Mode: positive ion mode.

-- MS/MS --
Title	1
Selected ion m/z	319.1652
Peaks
95.0850 <0.07> = C7H11+
106.0658 <0.15> = C7H8N+
108.0795 <0.06>
120.0812 <0.09> = C8H10N+ (C9H13NO4 lost)
132.0822 <0.06>
134.0600 <0.19> = C8H8NO+ (C9H15NO3 lost)
135.0664 <0.17> = C5H11O4+ (C12H12N2 lost)
136.0702 <0.06>
148.0758 <1.00> = C9H10NO+ (C8H13NO3 lost)
149.0805 <0.11>
166.0871 <0.77> = C9H12NO2+ (C8H11NO2 lost)
176.0704 <0.14> = C10H10NO2+ (C7H13NO2 lost)
176.9358 <0.06>
177.0809 <0.06>
194.0798 <0.52>
195.0813 <0.06>
259.1190 <0.05>
273.1586 <0.06>
C17H23N2O4+; most likely C17H22N2O4 as [M+H]+. No structure assigned. RT = 3.9 min

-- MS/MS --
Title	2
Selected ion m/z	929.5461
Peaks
70.0633 <0.04>
126.0539 <0.03>
136.0750 <0.04>
173.0926 <0.05> = C7H13N2O3+
185.1650 <0.04> = C10H21N2O+
189.0872 <0.04>
201.1249 <0.04>
213.1605 <0.13> = C11H21N2O2+
226.1179 <0.22> = C8H14N6O2+•
227.1000 <0.04>
227.1252 <0.06> = C8H15N6O2+
229.1191 <0.05>
272.1590 <0.05>
282.2346 <0.04>
303.1577 <0.03>
326.2438 <0.24> = C17H32N3O3+
327.2457 <0.05>
340.1609 <0.12>
342.6828 <0.03>
397.3262 <0.05> = C15H41N8O4+
408.1946 <0.04>
425.2779 <0.05>
457.2698 <0.06>
488.2195 <0.06>
489.2168 <0.05>
505.2419 <1.00>
506.2457 <0.25>
604.3020 <0.07> = C34H42N3O7+
700.3625 <0.05> = C29H50N9O11+
764.4665 <0.05> = C36H62N9O9+ (C9H11NO2 lost)
833.5551 <0.03>
929.5406 <0.22> = precursor
C45H73N10O11+; most likely C45H72N10O11 as [M+H]+. No structure assigned. RT = 3.9 min

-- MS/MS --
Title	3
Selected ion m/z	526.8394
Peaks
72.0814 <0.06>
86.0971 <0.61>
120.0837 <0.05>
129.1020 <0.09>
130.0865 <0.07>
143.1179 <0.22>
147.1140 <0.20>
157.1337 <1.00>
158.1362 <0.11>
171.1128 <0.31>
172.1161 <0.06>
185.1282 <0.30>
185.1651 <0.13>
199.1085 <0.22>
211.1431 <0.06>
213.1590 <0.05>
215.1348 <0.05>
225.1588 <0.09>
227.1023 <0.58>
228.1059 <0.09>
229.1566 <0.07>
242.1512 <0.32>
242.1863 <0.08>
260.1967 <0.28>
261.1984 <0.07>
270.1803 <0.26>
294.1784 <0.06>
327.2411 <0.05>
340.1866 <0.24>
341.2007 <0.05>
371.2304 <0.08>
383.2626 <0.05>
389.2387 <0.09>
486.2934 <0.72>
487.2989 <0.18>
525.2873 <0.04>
By mass alone: 157.1337 C8H17N2O+, 143.1179 C7H15N2O+, 130.0865 C6H12NO2+, 86.0971 C5H12N+, 72.0814 C4H10N+. Often a marker: 86.0971 (leucine or isoleucine immonium); isomers are possible. RT = 3.9 min

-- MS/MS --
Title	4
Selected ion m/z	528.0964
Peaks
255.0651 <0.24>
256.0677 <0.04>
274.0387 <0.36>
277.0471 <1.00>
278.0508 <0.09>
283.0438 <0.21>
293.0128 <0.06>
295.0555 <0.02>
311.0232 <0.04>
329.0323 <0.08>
Candidate ion formulas, none certain: C25H22NO10S+ 0.56. If C25H22NO10S+: main product ions: 329.0323 C13H13O8S+, 293.0128 C13H9O6S+, 283.0438 C16H11O3S+, 274.0387 C10H12NO6S+, 255.0651 C15H11O4+. RT = 4.0 min

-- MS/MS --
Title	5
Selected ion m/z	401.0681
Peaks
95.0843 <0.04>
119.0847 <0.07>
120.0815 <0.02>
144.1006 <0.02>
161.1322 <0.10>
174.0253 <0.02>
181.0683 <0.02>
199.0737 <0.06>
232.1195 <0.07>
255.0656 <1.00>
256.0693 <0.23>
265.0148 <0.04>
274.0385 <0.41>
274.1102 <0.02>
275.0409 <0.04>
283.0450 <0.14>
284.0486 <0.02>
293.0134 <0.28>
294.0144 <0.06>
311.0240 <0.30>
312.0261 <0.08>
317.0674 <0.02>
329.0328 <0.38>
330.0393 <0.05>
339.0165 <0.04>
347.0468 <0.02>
Likely siloxane background ion. This scan alone may not settle the call. RT = 4.0 min

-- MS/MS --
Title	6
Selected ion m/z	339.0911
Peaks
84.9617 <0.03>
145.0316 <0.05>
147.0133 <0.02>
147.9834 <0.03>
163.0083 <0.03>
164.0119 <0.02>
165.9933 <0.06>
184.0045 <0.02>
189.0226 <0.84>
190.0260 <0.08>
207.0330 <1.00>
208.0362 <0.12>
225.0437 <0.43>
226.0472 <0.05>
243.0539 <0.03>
Likely siloxane background ion. RT = 4.0 min

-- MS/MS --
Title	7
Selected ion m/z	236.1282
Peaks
92.9984 <0.02>
103.0539 <0.09> = C8H7+ (C5H11NO3 lost)
105.0695 <0.05> = C8H9+ (C5H9NO3 lost)
116.0008 <0.02>
120.0804 <1.00> = C8H10N+ (C5H8O3 lost)
121.0854 <0.05>
131.0510 <0.04>
145.0312 <0.04>
147.0105 <0.02>
147.9831 <0.10>
149.0605 <0.02>
151.0503 <0.02>
165.9933 <0.06>
166.0876 <0.06>
179.9766 <0.03>
183.9997 <0.02>
189.0225 <0.16>
190.0289 <0.03>
207.0334 <0.19>
225.0426 <0.05>
Tentatively Phe-C4:0, CCCC(=O)NC(Cc1ccccc1)C(=O)O or a related isomer (C13H17NO3, [M+H]+). The call may need more than this one scan. RT = 4.0 min.
Chance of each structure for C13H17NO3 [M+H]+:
- Phe-C4:0, CCCC(=O)NC(Cc1ccccc1)C(=O)O 40%
- 2-(2-methylpropanoylamino)-3-phenylpropanoic acid, CC(C)C(=O)NC(Cc1ccccc1)C(=O)O 4%
- none of these 56%

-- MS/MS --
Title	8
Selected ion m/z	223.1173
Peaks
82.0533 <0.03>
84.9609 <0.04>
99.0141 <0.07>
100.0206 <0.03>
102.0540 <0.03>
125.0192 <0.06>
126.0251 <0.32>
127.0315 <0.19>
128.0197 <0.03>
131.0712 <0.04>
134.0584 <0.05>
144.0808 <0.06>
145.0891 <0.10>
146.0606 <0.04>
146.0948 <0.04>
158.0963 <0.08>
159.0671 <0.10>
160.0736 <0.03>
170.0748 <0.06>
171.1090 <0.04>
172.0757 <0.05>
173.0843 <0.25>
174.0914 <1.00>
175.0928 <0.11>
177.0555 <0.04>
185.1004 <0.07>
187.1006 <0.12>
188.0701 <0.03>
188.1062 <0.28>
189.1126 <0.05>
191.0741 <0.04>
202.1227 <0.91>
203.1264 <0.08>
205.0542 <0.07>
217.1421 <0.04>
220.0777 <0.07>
No annotation. RT = 4.1 min

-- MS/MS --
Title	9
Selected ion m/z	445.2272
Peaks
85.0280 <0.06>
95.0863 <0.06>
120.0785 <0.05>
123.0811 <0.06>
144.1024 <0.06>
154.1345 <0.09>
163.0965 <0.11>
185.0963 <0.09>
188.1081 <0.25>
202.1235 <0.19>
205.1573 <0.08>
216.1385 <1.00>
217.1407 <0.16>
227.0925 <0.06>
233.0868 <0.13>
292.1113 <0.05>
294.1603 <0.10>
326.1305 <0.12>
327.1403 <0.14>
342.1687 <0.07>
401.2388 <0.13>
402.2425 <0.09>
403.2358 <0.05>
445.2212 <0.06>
Neutral losses: CO2 to 401.2388. By mass alone: 144.1024 C7H14NO2+, 123.0811 C8H11O+, 95.0863 C7H11+, 85.0280 C4H5O2+. RT = 4.1 min

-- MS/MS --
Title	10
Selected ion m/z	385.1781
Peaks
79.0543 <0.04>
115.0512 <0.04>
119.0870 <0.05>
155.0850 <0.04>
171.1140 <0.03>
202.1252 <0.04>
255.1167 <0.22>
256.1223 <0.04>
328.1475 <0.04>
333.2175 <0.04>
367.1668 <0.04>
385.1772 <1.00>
Neutral losses: H2O to 367.1668. By mass alone: 79.0543 C6H7+. RT = 4.2 min

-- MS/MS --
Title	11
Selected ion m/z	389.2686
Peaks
95.0852 <0.08> = C7H11+
105.0695 <0.08> = C8H9+
107.0866 <0.14> = C8H11+
109.1015 <0.08> = C8H13+
119.0855 <0.21> = C9H11+
121.1015 <0.12> = C9H13+
131.0858 <0.08> = C10H11+
133.1016 <0.21> = C10H13+
135.1165 <0.09> = C10H15+
143.0854 <0.07> = C11H11+
145.1016 <0.26> = C11H13+
147.1166 <0.33> = C11H15+
157.1016 <0.09> = C12H13+
159.1174 <0.21> = C12H15+
161.1330 <0.19> = C12H17+
173.1324 <0.16> = C13H17+
175.1474 <0.08> = C13H19+
185.1337 <0.07> = C14H17+
187.1516 <0.10>
189.1288 <0.07>
199.1485 <0.16> = C15H19+ (C9H18O4 lost)
207.1384 <0.17> = C13H19O2+ (C11H18O2 lost)
211.1494 <0.13> = C16H19+ (C8H18O4 lost)
213.1642 <0.20> = C16H21+ (C8H16O4 lost)
225.1649 <0.07> = C17H21+ (C7H16O4 lost)
227.1781 <0.07>
229.1577 <0.08>
241.1943 <0.07>
247.1702 <0.07> = C16H23O2+ (C8H14O2 lost)
261.1830 <0.08>
319.2419 <0.17>
337.2528 <0.41>
338.2531 <0.07>
355.2631 <1.00>
356.2657 <0.16>
373.2696 <0.11>
The ion is C24H37O4+. RT = 4.3 min

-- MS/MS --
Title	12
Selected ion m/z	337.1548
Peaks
121.0642 <0.03> = C8H9O+
121.0840 <0.03>
123.0809 <0.03> = C8H11O+
145.1007 <0.06> = C11H13+ (C9H8N2O3 lost)
158.1055 <0.04>
159.1158 <0.04>
171.1158 <0.04>
183.1176 <0.05> = C14H15+ (C6H6N2O3 lost)
187.1475 <0.03>
212.1519 <0.03>
213.1646 <0.04>
227.1404 <0.03>
227.1751 <0.03>
228.1439 <0.04>
230.1600 <0.04>
241.0596 <0.04>
267.0797 <0.03>
269.0934 <0.03> = C15H13N2O3+ (C5H8 lost)
277.0948 <0.07>
279.0765 <0.07> = C16H11N2O3+ (C4H10 lost)
281.0944 <0.04>
281.1331 <0.03>
291.1135 <0.04> = C18H15N2O2+ (C2H6O lost)
292.1214 <0.05>
293.0930 <0.16> = C17H13N2O3+ (C3H8 lost)
294.1020 <0.14>
295.1040 <0.05>
307.1070 <0.05> = C18H15N2O3+ (C2H6 lost)
308.1227 <0.08>
309.1257 <0.15>
310.1220 <0.04>
319.2410 <0.09>
321.1266 <0.10>
322.1304 <0.56> = C19H18N2O3+•
323.1306 <0.08>
337.1543 <1.00> = precursor
C20H21N2O3+; most likely C20H20N2O3 as [M+H]+. No structure assigned. RT = 4.3 min

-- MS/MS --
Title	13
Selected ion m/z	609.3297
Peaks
124.0763 <0.06> = C7H10NO+
180.1022 <1.00> = C10H14NO2+
181.1049 <0.11>
182.0808 <0.06> = C9H12NO3+
301.1541 <0.04>
303.1703 <0.47> = C17H23N2O3+
304.1753 <0.11>
317.1502 <0.04> = C17H21N2O4+
353.2499 <0.03>
391.1920 <0.04> = C25H27O4+
409.2177 <0.02>
427.2146 <0.05>
445.2293 <0.04> = C31H29N2O+ (C2H16N2O6 lost)
463.2382 <0.02>
484.2451 <0.05> = C26H34N3O6+ (C7H11NO lost)
507.1768 <0.04>
525.1735 <0.04>
C33H45N4O7+; most likely C33H44N4O7 as [M+H]+. No structure assigned. RT = 4.5 min.
Chance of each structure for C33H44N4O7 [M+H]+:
- CCC1=C(C)C(Cc2[nH]c(Cc3[nH]c(CC4NC(=O)C(C)=C4CCO)c(C)c3CCC(=O)O)c(CCC(=O)O)c2C)NC1=O 30%
- CC=C1C(=O)NC(Cc2[nH]c(Cc3[nH]c(=CC4NC(=O)C(C)C4CC)c(=CO)c3CCC(=O)O)c(CCC(=O)O)c2C)C1C 4%
- CCC1C(=O)NC(Cc2[nH]c(Cc3[nH]c(C=C4NC(=O)C(C)C4CC)c(C)c3CCC(=O)O)c(CCC(=O)O)c2C)C1=CO 4%
- none of these 62%

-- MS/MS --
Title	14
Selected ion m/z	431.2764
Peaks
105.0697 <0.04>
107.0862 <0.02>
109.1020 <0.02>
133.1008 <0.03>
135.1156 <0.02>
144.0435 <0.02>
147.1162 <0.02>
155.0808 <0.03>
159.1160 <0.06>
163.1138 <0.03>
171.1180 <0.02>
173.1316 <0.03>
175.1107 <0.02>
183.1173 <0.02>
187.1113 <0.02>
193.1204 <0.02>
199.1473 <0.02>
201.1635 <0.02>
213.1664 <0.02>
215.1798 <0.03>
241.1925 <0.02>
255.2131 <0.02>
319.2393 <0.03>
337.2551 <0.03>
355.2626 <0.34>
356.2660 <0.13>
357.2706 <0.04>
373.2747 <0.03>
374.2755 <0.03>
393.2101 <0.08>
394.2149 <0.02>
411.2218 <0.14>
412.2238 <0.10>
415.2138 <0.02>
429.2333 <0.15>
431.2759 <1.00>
The ion is C24H40NaO5+. RT = 4.6 min

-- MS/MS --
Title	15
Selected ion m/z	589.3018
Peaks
299.1404 <0.05> = C17H19N2O3+
301.1533 <0.05>
333.1865 <0.10> = C23H25O2+
334.1910 <0.03>
346.1926 <0.14> = C22H24N3O+
347.1948 <0.03>
348.2083 <0.25> = C22H26N3O+
349.2102 <0.08>
350.2206 <0.02>
392.1996 <0.14>
393.2018 <0.05>
405.2088 <0.09>
406.2133 <0.16> = C24H28N3O3+ (C9H13NO3 lost)
407.2199 <0.05> = C21H31N2O6+ (C12H10N2 lost)
420.2322 <0.02>
421.2379 <0.20>
422.2433 <0.09>
447.2157 <0.08>
448.2201 <0.03>
464.2194 <1.00> = C26H30N3O5+ (C7H11NO lost)
465.2250 <0.82> = C26H31N3O5+•
466.2298 <0.23>
467.2336 <0.08>
589.3027 <0.27> = precursor
C33H41N4O6+; most likely C33H40N4O6 as [M+H]+. No structure assigned. RT = 4.7 min.
Chance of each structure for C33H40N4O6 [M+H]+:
- CC=C1C(=CC2=NC(=Cc3[nH]c(CC4NC(=O)C(CC)=C4C)c(C)c3CCC(=O)O)C(CCC(=O)O)=C2C)NC(=O)C1C (in silico) 13%
- none of these 87%

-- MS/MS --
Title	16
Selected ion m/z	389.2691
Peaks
95.0860 <0.11> = C7H11+
105.0702 <0.13> = C8H9+
119.0859 <0.11> = C9H11+
123.0810 <0.11> = C8H11O+
131.0868 <0.10>
133.1030 <0.16>
135.1181 <0.12>
145.1006 <0.21> = C11H13+
147.1171 <0.16> = C11H15+
157.0998 <0.17>
159.1160 <0.20>
169.1020 <0.15> = C13H13+
171.1150 <0.12>
173.1323 <0.15> = C13H17+
185.1319 <0.15> = C14H17+
191.1430 <0.13> = C13H19O+ (C11H18O3 lost)
197.1342 <0.16>
199.1478 <0.22> = C15H19+ (C9H18O4 lost)
211.1481 <0.23> = C16H19+ (C8H18O4 lost)
213.1649 <0.10> = C16H21+ (C8H16O4 lost)
225.1640 <0.12> = C17H21+ (C7H16O4 lost)
227.1435 <0.36> = C16H19O+ (C8H18O3 lost)
229.1593 <0.29> = C16H21O+ (C8H16O3 lost)
241.1589 <0.12> = C17H21O+ (C7H16O3 lost)
245.1531 <0.15> = C16H21O2+ (C8H16O2 lost)
259.1689 <0.16> = C17H23O2+ (C7H14O2 lost)
261.1832 <0.14>
317.2280 <0.18> = C24H29+ (H8O4 lost)
335.2371 <0.46> = C24H31O+ (3 H2O lost)
336.2402 <0.10>
353.2474 <1.00> = C24H33O2+ (2 H2O lost)
354.2499 <0.23>
355.2638 <0.12>
371.2592 <0.71> = C24H35O3+ (H2O lost)
372.2612 <0.17>
389.2705 <0.14> = precursor
Tentatively 3-Dehydrocholic acid, CC(CCC(=O)O)C1CCC2C3C(O)CC4CC(=O)CCC4(C)C3CC(O)C12C or a related isomer (C24H38O5, [M+H-H2O]+). Likely class: Steroids and steroid derivatives. RT = 4.7 min.
Chance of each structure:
- 3-Dehydrocholic acid, CC(CCC(=O)O)C1CCC2C3C(O)CC4CC(=O)CCC4(C)C3CC(O)C12C as [M+H-H2O]+ 29%
- 3,12-Diketocholanic acid, CC(CCC(=O)O)C1CCC2C3CCC4CC(=O)CCC4(C)C3CC(=O)C12C as [M+H]+ 13%
- none of these 58%

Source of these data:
Source: Acinonyx jubatus
MS platform: maXis
Health: unhealthy
Time: Day 6
Method: C18 positive ESI maXis
Material: feces
Title: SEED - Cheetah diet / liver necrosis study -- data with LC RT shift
